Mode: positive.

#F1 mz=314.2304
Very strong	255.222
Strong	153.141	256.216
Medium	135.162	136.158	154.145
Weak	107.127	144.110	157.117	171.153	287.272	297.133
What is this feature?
Ion formula probably C17H32NO4+. This scan alone may not settle the call. It comes off at 10.7 min.

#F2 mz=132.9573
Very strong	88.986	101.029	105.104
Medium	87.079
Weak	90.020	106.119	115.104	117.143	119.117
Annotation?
Likely inorganic or metal-containing ion. This scan alone may not settle the call. It comes off at 10.7 min.

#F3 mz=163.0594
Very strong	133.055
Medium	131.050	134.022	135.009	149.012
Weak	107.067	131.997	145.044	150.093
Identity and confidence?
Ion formula probably C6H11O5+. This scan alone may not settle the call. Some main peaks are unassigned, so the spectrum may be mixed. It comes off at 10.7 min.

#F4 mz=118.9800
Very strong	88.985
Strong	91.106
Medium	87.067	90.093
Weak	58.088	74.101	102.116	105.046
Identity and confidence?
Likely inorganic or metal-containing ion. This scan alone may not settle the call. It comes off at 10.7 min.

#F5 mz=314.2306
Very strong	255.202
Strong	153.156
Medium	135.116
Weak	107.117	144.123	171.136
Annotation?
Ion formula probably C17H32NO4+. This scan alone may not settle the call. Some main peaks are unassigned, so the spectrum may be mixed. It comes off at 10.7 min.

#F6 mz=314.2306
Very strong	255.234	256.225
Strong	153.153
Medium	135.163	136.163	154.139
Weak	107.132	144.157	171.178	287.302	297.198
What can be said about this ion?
Ion formula probably C17H32NO4+. This scan alone may not settle the call. It comes off at 10.7 min.
Peak formulas, by exact mass: m/z 256.225 C15H30NO2+; m/z 255.234 C16H31O2+

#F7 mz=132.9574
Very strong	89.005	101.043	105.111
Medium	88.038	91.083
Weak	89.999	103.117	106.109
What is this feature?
Likely inorganic or metal-containing ion. This scan alone may not settle the call. It comes off at 10.7 min.

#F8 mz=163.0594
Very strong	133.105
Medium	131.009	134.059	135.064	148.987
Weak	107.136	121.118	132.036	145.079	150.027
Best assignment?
Ion formula probably C6H11O5+. This scan alone may not settle the call. Some main peaks are unassigned, so the spectrum may be mixed. It comes off at 10.7 min.

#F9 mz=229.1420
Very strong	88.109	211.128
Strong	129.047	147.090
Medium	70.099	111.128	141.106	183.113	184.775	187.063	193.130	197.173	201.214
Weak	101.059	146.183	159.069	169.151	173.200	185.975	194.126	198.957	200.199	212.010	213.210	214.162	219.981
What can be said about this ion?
Ion formula C12H21O4+; adduct and structure open. This scan alone may not settle the call. Some main peaks are unassigned, so the spectrum may be mixed. It comes off at 10.7 min.

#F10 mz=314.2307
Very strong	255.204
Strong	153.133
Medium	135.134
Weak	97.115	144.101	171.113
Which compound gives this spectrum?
Ion formula probably C17H32NO4+. This scan alone may not settle the call. Some main peaks are unassigned, so the spectrum may be mixed. It comes off at 10.8 min.

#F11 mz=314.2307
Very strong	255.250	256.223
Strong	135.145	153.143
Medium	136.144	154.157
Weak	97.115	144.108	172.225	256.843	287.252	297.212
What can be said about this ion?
Ion formula probably C17H32NO4+. This scan alone may not settle the call. Some main peaks are unassigned, so the spectrum may be mixed. It comes off at 10.8 min.

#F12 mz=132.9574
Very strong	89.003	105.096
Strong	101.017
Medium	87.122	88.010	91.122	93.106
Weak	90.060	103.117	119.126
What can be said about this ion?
Likely inorganic or metal-containing ion. This scan alone may not settle the call. It comes off at 10.8 min.

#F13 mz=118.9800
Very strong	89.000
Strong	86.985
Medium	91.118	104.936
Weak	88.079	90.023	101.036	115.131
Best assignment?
Likely inorganic or metal-containing ion. This scan alone may not settle the call. It comes off at 10.8 min.

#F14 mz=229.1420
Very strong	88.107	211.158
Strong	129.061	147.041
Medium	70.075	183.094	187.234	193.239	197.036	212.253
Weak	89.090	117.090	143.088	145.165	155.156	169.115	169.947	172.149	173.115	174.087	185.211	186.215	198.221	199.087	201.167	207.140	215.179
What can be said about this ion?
Ion formula probably C12H21O4+. This scan alone may not settle the call. Some main peaks are unassigned, so the spectrum may be mixed. It comes off at 10.8 min.

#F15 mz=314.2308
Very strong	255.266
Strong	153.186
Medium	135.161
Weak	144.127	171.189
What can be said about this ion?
Ion formula probably C17H32NO4+. This scan alone may not settle the call. Some main peaks are unassigned, so the spectrum may be mixed. It comes off at 10.8 min.

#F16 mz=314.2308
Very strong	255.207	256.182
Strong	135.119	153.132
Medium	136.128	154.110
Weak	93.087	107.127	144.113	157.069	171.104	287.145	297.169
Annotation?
Ion formula probably C17H32NO4+. This scan alone may not settle the call. Some main peaks are unassigned, so the spectrum may be mixed. It comes off at 10.8 min.

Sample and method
Organism: Homo sapiens
Mass spectrometer: LTQ Orbitrap Velos (Thermo Scientific)
Preparation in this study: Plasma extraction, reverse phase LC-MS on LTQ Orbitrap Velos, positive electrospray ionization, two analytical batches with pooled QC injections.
Material: maternal plasma
Study: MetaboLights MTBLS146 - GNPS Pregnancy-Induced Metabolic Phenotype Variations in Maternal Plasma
Tags: Homo sapiens
